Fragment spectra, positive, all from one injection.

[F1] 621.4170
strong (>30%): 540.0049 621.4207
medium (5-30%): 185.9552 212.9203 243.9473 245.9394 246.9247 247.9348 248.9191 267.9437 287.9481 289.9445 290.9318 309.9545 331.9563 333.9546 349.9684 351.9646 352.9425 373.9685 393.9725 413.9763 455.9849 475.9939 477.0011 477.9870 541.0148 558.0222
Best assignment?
The ion is C30H62NaO11+. This ion alone may not settle the call. Much of the strong signal is not assigned to this ion. RT = 4.9 min

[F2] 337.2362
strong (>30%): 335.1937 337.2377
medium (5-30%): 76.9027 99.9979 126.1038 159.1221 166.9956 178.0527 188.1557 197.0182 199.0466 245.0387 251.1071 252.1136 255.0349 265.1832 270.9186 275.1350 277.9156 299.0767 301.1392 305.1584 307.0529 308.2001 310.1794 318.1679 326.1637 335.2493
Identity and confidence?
Ion formula probably C20H33O4+. A better scan would help confirm this. RT = 4.9 min

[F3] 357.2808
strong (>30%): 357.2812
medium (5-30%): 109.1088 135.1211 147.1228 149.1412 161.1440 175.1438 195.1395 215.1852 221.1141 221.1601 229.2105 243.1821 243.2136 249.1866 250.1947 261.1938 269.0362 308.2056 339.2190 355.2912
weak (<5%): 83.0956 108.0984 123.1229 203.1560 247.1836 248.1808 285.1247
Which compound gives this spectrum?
The ion is C24H37O2+. A better scan would help confirm this. RT = 4.9 min

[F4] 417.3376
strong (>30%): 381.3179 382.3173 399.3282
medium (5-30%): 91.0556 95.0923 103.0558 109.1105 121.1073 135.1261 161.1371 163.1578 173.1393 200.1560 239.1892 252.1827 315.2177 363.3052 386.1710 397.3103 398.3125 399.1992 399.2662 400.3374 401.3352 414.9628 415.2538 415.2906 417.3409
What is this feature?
The ion is C27H45O3+. RT = 5.0 min

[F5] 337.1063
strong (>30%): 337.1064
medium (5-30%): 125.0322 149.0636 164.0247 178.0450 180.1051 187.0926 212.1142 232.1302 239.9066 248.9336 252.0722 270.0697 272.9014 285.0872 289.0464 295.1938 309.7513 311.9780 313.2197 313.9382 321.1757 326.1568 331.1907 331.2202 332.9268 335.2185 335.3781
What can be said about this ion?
Ion formula probably C20H17O5+. A better scan would help confirm this. RT = 5.0 min

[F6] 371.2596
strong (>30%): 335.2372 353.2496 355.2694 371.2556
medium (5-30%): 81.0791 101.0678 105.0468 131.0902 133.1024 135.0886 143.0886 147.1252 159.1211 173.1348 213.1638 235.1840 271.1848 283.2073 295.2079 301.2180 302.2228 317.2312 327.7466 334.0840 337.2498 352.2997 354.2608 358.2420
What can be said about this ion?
The ion is C24H35O3+. RT = 5.1 min

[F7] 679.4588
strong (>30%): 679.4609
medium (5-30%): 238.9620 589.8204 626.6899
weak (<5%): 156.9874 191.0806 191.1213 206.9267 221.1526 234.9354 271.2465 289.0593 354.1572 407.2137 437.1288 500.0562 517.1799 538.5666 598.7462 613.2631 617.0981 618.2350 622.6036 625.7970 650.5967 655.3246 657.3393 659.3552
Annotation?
Ion formula probably C33H68NaO12+. This ion alone may not settle the call. RT = 5.1 min

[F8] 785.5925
strong (>30%): 357.2809 [C24H37O2+]
medium (5-30%): 358.2838 375.2909 [C24H39O3+] 785.5947 [precursor]
weak (<5%): 161.1374 175.1524 189.1679 195.1428 215.1849 221.1570 321.2617 339.2721 359.2852 376.2933 767.5895
What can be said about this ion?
The ion is C48H81O8+. A better scan would help confirm this. RT = 5.3 min

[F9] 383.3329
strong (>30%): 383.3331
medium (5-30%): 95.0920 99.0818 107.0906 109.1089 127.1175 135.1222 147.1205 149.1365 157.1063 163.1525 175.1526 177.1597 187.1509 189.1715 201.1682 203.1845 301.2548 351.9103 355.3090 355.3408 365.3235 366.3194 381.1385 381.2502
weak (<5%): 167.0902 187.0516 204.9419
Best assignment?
The ion is C27H43O+. A better scan would help confirm this. RT = 5.3 min

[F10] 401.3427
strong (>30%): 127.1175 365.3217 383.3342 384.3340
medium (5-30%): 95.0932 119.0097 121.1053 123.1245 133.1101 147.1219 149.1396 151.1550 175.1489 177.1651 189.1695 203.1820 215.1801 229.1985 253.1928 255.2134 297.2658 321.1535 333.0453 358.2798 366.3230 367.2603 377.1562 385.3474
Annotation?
The ion is C27H45O2+. Much of the strong signal is not assigned to this ion. RT = 5.3 min

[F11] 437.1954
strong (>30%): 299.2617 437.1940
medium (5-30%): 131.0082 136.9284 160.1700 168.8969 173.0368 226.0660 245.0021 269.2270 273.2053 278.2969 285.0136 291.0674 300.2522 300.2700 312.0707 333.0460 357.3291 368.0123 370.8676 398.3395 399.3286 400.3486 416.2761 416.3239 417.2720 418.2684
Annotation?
Ion formula probably C24H30NaO6+. A better scan would help confirm this. Much of the strong signal is not assigned to this ion. RT = 5.4 min

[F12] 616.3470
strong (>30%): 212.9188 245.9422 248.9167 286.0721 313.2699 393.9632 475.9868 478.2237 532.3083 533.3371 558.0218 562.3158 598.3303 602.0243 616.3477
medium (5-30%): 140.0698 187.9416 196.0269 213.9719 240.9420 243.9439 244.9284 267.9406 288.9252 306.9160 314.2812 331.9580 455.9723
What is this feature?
Ion formula probably C27H55NO12P+. A better scan would help confirm this. Much of the strong signal is not assigned to this ion. RT = 5.6 min

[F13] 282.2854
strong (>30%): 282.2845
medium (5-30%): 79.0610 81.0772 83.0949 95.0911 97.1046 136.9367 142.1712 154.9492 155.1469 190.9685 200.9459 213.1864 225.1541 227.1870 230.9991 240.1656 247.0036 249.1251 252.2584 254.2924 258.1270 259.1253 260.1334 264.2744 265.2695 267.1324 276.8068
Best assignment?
Neutral losses: H2O to 264.2744. Formula: undetermined. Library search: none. RT = 5.6 min

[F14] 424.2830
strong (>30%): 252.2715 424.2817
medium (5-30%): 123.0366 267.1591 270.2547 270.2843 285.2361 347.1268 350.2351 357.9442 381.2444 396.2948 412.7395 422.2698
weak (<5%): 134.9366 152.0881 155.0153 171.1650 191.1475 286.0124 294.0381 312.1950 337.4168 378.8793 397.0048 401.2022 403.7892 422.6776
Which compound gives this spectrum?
Ion formula probably C20H43NO6P+. A better scan would help confirm this. RT = 5.8 min

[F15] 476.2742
strong (>30%): 313.2741 [C19H37O3+] 433.2342 [C19H39NaO7P+ (loss of C2H5N)] 476.2766 [precursor]
medium (5-30%): 120.9707 129.0968 135.1197 136.9358 145.9998 [C4H5NO3P+] 164.0028 165.0962 176.9964 195.0074 196.0133 282.9580 287.2679 308.9478 314.2756 319.0549 337.2797 339.2919 353.2650 [C19H38NaO4+] 382.3529 390.7342 415.2231 [C19H37NaO6P+ (loss of C2H7NO)] 423.3413 425.3511 434.2398 473.2663
What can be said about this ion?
Probably LPE 16:0, C21H44NO7P, as [M+Na]+. RT = 5.9 min

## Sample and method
Species: Homo sapiens
Acquired on: impact
Time: day 12
Method: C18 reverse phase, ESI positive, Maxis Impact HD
Extract: ethanol-water (9:1)
Material: feces
Clinical group: healthy
Title: Malawi Legume Study
Accession: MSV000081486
